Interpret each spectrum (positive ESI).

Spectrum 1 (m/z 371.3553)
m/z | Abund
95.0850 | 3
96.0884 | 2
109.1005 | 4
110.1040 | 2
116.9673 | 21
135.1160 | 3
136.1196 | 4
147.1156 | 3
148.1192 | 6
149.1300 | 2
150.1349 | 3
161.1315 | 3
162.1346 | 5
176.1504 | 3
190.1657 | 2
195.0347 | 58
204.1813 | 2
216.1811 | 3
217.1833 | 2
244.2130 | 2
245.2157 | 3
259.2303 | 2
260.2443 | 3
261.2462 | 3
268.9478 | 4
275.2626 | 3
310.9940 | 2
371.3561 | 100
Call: By mass alone: 147.1156 C11H15+, 109.1005 C8H13+, 95.0850 C7H11+. Elutes at 72.7 min.

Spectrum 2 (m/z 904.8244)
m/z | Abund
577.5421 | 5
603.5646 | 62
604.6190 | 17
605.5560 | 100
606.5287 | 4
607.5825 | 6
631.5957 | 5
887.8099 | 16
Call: Ion formula C57H110NO6+; adduct and structure open. Elutes at 73.8 min.

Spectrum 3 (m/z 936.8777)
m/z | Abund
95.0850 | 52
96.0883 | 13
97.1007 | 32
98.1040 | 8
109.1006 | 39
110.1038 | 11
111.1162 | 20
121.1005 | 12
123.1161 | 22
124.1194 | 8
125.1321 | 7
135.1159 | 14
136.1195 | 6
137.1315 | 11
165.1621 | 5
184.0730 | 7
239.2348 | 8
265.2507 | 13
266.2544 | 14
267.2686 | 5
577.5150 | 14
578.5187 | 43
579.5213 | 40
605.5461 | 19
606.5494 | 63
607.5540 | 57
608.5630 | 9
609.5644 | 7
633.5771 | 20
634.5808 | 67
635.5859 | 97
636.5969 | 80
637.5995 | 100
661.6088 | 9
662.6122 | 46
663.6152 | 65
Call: By mass alone: 109.1006 C8H13+, 97.1007 C7H13+, 95.0850 C7H11+. Elutes at 72.7 min.

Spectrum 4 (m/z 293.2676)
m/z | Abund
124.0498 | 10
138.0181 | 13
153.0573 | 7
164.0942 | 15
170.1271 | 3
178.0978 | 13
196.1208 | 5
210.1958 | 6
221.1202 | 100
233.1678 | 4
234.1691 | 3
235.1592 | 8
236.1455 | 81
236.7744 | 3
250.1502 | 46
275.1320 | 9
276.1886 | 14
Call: Ion formula C17H33N4+; adduct and structure open. A better scan would help confirm this. Much of the strong signal is not assigned to this ion. Elutes at 73.5 min.

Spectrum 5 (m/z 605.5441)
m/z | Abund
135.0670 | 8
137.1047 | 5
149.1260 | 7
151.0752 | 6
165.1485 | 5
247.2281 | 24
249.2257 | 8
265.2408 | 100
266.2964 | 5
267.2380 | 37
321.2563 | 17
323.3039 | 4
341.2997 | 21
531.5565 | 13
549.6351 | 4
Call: Ion formula C39H73O4+; adduct and structure open. A better scan would help confirm this. Elutes at 72.1 min.

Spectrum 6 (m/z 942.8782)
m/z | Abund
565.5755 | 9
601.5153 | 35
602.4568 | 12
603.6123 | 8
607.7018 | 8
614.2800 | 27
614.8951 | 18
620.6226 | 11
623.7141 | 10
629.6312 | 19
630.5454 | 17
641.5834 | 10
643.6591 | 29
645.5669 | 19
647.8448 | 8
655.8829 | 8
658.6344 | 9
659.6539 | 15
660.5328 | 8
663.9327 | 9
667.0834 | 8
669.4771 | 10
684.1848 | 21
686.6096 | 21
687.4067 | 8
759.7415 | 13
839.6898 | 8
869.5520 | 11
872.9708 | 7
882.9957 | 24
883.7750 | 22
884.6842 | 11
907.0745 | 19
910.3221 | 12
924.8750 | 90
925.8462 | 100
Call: Peaks explained: 641.5834 C43H77O3+, 601.5153 C39H69O4+. Best ion formula, uncertain: C61H116NO5+. Elutes at 72.8 min.

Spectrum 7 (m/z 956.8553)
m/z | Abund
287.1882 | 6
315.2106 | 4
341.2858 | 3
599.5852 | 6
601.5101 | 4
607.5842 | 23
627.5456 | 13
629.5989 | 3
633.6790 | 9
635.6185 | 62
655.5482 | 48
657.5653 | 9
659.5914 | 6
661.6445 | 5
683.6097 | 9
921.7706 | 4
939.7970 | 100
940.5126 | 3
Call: Peaks explained: 661.6445 C44H85O3+, 659.5914 C43H79O4+. Best ion formula, uncertain: C61H114NO6+. Estimated probability 0.87. Elutes at 72.0 min.

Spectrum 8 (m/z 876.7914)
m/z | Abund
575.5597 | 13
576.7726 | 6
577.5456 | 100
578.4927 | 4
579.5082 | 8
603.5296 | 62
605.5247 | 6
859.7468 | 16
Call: Best ion formula, uncertain: C55H106NO6+. Elutes at 72.3 min.

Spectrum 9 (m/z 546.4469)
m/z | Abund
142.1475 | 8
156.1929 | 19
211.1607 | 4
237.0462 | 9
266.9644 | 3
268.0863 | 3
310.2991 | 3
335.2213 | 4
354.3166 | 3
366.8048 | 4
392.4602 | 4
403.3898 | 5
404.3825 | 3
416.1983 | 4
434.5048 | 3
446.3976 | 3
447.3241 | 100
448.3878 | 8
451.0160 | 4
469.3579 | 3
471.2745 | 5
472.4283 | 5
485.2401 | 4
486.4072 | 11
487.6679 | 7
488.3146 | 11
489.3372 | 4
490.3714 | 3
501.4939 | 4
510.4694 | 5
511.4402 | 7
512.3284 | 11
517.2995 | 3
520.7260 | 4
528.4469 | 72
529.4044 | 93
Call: Best ion formula, uncertain: C34H60NO4+. Much of the strong signal is not assigned to this ion. Elutes at 73.7 min.

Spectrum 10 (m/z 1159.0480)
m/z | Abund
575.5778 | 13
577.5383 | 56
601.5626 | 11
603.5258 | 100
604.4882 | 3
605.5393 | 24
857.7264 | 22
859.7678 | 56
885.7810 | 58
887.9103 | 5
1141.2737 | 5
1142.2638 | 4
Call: Assigned ions: 887.9103 C60H119O3+, 859.7678 C55H103O6+. Ion formula C73H140NO8+; adduct and structure open. Much of the strong signal is not assigned to this ion. Elutes at 73.0 min.

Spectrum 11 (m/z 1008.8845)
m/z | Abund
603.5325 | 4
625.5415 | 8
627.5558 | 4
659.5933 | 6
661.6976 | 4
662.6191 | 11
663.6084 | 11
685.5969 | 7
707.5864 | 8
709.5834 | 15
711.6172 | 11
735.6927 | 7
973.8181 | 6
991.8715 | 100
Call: Fragment formulas: 662.6191 C46H80NO+, 659.5933 C43H79O4+. Best ion formula, uncertain: C65H118NO6+. Elutes at 71.9 min.

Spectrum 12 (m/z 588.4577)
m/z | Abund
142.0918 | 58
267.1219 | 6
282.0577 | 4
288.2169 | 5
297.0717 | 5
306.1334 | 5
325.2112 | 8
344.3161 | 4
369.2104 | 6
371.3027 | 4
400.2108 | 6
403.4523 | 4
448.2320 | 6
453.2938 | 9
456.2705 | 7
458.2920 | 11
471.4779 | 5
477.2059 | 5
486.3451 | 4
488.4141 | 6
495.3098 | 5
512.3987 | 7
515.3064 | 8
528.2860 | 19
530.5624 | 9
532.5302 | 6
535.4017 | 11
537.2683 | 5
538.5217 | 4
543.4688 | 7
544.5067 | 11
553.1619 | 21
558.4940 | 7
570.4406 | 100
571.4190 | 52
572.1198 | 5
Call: Best ion formula, uncertain: C36H62NO5+. Elutes at 73.4 min.

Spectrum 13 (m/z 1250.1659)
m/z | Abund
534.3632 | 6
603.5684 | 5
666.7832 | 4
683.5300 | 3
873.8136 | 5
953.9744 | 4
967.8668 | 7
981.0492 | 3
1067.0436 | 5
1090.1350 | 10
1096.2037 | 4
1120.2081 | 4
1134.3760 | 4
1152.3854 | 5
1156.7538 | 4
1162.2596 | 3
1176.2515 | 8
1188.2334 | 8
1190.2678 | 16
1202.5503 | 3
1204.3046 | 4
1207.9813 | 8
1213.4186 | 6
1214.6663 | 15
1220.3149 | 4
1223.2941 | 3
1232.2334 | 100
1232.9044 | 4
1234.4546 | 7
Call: Best ion formula, uncertain: C86H153O4+. Another ion of the same compound would help confirm this. Elutes at 72.8 min.

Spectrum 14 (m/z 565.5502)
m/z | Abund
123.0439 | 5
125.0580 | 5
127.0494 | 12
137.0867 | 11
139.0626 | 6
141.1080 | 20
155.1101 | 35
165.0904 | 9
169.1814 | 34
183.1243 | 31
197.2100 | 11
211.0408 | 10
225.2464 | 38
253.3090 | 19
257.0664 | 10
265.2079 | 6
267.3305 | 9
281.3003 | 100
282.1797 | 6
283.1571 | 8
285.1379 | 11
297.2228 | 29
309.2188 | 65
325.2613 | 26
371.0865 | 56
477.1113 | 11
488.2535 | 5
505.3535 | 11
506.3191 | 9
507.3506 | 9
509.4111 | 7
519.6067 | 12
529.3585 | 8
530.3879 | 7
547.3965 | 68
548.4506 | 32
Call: By mass alone: 127.0494 C5H7N2O2+, 123.0439 C7H7O2+. Elutes at 72.6 min.

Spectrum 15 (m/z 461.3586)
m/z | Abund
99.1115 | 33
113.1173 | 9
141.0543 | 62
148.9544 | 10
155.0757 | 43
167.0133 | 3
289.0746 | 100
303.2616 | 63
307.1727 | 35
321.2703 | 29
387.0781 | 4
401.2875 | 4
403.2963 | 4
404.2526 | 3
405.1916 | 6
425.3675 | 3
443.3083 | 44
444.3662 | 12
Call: Ion formula C29H49O4+; adduct and structure open. A better scan would help confirm this. Much of the strong signal is not assigned to this ion. Elutes at 73.3 min.

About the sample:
Organism or sample type: Mus musculus
Material: lung
Method: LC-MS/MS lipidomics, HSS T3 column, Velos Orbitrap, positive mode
Strain: C57BL/6J
Project: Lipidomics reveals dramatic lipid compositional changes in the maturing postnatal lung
Keywords: lipidomics, metabolomics, lung, development, proteomics
